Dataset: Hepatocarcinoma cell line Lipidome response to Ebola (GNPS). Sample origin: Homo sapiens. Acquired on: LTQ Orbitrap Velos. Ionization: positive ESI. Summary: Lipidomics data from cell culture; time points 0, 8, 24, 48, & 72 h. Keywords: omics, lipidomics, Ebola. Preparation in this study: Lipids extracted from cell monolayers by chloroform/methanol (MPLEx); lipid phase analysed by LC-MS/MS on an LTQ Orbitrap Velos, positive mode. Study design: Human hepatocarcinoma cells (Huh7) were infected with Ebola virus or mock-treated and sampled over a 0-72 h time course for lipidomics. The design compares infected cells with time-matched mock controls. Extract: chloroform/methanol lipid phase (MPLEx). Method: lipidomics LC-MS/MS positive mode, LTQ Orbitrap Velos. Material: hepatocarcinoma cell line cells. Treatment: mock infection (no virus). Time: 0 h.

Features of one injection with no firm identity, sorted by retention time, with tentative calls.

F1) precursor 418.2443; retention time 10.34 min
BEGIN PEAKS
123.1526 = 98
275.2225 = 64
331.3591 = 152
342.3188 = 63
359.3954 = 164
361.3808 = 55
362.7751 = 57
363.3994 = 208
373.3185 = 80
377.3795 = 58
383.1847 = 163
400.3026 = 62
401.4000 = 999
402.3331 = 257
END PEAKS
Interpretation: Ion formula probably C20H36NO8+. A better scan would help confirm this. Much of the strong signal is not assigned to this ion.

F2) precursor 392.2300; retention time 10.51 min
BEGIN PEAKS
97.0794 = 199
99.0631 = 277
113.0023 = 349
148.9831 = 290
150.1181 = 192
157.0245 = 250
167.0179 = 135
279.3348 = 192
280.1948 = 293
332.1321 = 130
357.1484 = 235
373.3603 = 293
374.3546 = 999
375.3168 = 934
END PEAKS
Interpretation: Unassigned.

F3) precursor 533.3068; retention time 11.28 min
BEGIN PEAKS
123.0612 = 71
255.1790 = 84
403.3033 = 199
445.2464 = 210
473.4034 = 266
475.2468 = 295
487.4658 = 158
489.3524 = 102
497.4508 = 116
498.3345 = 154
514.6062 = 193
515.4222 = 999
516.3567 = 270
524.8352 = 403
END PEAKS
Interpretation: Ion formula probably C28H46NaO8+. A better scan would help confirm this. Much of the strong signal is not assigned to this ion.

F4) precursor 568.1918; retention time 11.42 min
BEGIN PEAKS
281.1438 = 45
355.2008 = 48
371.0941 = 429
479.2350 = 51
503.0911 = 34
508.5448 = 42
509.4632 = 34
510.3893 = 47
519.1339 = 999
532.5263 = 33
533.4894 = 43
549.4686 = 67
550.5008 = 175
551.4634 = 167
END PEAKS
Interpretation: Reads as siloxane background ion. A better scan would help confirm this. Confidence 0.93.

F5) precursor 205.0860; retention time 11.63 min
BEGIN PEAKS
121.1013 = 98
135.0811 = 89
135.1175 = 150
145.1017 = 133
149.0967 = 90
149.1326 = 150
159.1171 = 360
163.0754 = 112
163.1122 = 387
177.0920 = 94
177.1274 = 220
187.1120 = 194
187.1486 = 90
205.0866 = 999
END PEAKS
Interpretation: Ion formula probably C12H13O3+. A better scan would help confirm this.

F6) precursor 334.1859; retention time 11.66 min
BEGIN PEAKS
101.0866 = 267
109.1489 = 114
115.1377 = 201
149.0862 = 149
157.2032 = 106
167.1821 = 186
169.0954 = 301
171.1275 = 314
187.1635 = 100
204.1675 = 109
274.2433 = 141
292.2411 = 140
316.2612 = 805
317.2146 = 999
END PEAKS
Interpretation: Ion formula C15H28NO7+; adduct and structure open. A better scan would help confirm this. Much of the strong signal is not assigned to this ion.

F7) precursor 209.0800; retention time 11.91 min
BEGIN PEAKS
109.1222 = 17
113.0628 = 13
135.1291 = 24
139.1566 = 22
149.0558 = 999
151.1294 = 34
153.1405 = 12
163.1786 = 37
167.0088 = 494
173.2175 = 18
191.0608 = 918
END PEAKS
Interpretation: Ion formula probably C11H13O4+. A better scan would help confirm this. Much of the strong signal is not assigned to this ion.

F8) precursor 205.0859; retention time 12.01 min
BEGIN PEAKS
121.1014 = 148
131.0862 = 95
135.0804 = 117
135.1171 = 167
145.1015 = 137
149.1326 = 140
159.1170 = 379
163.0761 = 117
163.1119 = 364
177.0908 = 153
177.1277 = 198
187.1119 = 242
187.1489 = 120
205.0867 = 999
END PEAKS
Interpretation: Ion formula probably C12H13O3+. A better scan would help confirm this.

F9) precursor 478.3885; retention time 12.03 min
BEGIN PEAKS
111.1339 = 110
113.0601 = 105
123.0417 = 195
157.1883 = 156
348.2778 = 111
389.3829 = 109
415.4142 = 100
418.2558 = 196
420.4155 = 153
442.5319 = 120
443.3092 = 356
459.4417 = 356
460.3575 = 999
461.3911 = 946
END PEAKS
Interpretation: Ion formula probably C29H52NO4+. Much of the strong signal is not assigned to this ion.

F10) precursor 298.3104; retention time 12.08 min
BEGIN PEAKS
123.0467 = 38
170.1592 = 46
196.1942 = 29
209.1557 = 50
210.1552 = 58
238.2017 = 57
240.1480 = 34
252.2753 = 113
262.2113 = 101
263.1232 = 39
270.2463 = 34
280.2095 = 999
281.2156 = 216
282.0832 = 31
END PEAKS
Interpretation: Ion formula probably C19H40NO+. Much of the strong signal is not assigned to this ion.

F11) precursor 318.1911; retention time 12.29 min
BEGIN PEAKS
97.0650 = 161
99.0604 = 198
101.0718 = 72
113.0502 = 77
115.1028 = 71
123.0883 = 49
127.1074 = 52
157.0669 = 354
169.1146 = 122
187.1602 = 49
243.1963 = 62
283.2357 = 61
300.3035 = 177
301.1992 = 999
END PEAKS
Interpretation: Ion formula C15H28NO6+; adduct and structure open. A better scan would help confirm this. Much of the strong signal is not assigned to this ion.

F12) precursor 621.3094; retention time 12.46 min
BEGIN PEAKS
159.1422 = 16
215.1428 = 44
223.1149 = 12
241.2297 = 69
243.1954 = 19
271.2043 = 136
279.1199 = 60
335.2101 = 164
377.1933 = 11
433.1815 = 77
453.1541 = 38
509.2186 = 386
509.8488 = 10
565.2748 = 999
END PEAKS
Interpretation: Ion formula C33H51O7P2+; adduct and structure open. A better scan would help confirm this. Much of the strong signal is not assigned to this ion.

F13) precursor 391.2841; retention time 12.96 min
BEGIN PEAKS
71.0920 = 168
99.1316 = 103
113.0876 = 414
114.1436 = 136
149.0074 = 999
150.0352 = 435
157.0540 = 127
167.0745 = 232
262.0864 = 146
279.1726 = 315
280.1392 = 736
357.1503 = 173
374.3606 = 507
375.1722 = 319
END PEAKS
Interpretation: Ion formula probably C24H39O4+. Much of the strong signal is not assigned to this ion.

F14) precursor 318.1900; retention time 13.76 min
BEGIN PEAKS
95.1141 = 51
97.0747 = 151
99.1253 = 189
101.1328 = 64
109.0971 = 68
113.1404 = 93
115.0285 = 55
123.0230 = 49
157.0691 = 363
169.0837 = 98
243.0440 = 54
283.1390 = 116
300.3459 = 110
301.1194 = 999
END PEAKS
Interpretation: Ion formula C15H28NO6+; adduct and structure open. A better scan would help confirm this. Much of the strong signal is not assigned to this ion.

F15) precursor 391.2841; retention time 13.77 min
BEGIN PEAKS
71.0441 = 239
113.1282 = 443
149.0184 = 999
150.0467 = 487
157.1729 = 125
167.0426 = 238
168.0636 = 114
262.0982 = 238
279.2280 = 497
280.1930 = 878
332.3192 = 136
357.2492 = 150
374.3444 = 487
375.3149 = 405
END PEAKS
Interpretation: C24H39O4+; most likely C24H38O4 as [M+H]+. No structure assigned. Much of the strong signal is not assigned to this ion.

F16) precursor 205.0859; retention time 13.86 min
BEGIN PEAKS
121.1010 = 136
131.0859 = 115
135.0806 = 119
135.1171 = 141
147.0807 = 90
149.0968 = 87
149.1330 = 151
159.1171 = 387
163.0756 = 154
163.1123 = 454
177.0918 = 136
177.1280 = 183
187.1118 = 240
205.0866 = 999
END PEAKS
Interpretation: Ion formula probably C12H13O3+. A better scan would help confirm this.

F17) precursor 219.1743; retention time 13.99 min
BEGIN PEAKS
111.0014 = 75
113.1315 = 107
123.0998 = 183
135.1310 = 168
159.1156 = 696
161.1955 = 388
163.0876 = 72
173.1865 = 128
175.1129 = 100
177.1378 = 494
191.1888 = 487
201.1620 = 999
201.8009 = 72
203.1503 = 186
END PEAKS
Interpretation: Ion formula probably C15H23O+. A better scan would help confirm this. Much of the strong signal is not assigned to this ion.

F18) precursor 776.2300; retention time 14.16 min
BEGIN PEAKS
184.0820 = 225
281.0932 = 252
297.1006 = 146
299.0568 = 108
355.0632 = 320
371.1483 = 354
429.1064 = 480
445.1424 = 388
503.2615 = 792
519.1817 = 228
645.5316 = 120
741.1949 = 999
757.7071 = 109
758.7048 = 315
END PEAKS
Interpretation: Reads as siloxane background ion. A better scan would help confirm this. Confidence 0.93.

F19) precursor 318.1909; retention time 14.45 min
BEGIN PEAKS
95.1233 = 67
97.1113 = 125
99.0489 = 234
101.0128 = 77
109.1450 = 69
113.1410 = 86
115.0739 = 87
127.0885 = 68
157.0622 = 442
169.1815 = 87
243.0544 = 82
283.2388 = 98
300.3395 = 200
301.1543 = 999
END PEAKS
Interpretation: Ion formula C15H28NO6+; adduct and structure open. A better scan would help confirm this. Much of the strong signal is not assigned to this ion.

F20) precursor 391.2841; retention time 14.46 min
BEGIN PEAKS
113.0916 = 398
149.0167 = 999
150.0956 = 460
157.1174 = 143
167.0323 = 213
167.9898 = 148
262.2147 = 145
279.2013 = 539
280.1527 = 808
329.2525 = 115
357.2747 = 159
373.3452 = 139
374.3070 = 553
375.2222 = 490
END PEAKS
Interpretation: Ion formula probably C24H39O4+. Much of the strong signal is not assigned to this ion.

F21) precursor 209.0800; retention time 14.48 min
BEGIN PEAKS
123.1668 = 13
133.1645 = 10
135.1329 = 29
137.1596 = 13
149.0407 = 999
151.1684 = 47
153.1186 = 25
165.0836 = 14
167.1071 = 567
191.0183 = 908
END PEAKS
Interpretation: Ion formula probably C11H13O4+. A better scan would help confirm this. Much of the strong signal is not assigned to this ion.

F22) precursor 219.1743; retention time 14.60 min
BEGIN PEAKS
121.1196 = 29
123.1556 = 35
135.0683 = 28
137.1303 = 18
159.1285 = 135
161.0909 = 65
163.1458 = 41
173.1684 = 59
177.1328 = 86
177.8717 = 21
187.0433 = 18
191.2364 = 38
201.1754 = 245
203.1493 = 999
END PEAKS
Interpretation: Ion formula probably C15H23O+. A better scan would help confirm this. Much of the strong signal is not assigned to this ion.

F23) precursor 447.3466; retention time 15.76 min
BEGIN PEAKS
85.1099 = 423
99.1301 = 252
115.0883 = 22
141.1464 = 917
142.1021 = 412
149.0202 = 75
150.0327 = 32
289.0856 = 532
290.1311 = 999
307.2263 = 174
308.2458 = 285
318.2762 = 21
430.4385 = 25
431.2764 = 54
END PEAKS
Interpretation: Ion formula probably C28H47O4+. Much of the strong signal is not assigned to this ion.

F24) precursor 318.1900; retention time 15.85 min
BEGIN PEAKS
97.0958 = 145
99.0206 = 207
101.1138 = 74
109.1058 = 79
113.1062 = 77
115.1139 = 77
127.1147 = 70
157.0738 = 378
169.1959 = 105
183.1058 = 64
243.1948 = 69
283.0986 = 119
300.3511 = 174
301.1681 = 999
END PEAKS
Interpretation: Ion formula C15H28NO6+; adduct and structure open. A better scan would help confirm this.

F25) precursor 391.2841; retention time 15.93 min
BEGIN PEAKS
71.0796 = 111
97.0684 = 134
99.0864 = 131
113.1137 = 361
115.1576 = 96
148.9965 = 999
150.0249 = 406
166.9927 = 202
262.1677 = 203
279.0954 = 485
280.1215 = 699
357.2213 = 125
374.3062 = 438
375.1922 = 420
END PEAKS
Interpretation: Ion formula probably C24H39O4+. Much of the strong signal is not assigned to this ion.

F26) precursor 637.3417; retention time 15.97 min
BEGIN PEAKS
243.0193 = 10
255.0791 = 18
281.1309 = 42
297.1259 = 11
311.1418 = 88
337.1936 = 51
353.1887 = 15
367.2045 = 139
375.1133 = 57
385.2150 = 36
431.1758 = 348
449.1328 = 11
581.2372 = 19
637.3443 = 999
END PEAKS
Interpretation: Candidate ion formulas, none certain: C34H55O7P2+ (91% of fragment height). The first would be C34H54O7P2 as [M+H]+. If C34H55O7P2+: fragments: 431.1758 C20H33O6P2+, 375.1133 C16H25O6P2+, 367.2045 C20H32O4P+, 353.1887 C19H30O4P+, 337.1936 C19H30O3P+, 311.1418 C16H24O4P+, 281.1309 C15H22O3P+, 255.0791 C12H16O4P+.

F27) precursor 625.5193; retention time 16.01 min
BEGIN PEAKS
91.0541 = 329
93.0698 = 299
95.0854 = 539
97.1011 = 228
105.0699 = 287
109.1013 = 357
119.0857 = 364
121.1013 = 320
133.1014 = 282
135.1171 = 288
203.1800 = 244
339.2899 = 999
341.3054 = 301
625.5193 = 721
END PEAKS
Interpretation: Ion formula probably C41H69O4+.
Peaks:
- 625.5193: C41H69O4+ (precursor)
- 341.3054: C21H41O3+
- 339.2899: C21H39O3+
- 203.1800: C15H23+
- 135.1171: C10H15+
- 133.1014: C10H13+
- 121.1013: C9H13+
- 119.0857: C9H11+
- 109.1013: C8H13+
- 105.0699: C8H9+
- 97.1011: C7H13+
- 95.0854: C7H11+
- 93.0698: C7H9+
- 91.0541: C7H7+

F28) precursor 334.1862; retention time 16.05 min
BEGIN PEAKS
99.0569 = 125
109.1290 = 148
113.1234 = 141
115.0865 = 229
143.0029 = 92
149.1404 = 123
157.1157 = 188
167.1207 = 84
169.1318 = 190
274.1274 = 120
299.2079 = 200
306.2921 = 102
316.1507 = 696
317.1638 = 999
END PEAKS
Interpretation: Small ions: 149.1404 C5H17N4O+, 115.0865 C5H11N2O+.

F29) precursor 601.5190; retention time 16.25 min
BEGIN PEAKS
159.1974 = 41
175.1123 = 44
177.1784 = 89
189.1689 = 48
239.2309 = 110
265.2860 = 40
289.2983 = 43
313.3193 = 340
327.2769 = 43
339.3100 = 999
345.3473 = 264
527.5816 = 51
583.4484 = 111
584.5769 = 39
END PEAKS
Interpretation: Ion formula probably C39H69O4+. A better scan would help confirm this. Much of the strong signal is not assigned to this ion.
